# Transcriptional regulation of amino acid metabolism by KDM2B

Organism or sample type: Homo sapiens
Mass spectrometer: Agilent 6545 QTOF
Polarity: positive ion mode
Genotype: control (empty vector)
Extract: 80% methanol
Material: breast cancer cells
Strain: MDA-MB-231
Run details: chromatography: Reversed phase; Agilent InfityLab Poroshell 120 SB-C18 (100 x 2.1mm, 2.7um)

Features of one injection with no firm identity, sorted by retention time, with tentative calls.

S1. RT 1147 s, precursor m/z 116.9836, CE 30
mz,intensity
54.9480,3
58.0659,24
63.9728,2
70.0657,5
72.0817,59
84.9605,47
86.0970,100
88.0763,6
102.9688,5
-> No formula scored well. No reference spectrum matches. The spectrum may be mixed.

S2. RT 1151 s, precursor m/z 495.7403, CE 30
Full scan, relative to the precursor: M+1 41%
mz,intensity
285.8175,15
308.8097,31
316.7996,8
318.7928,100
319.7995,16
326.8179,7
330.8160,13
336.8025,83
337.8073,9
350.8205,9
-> Likely inorganic or metal-containing ion.

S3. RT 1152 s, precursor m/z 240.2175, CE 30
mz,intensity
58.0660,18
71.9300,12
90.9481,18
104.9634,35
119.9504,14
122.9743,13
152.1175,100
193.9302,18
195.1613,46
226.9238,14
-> Precursor loses C2H7N to 195.1613. No formula scored well. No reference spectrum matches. The spectrum may be mixed.
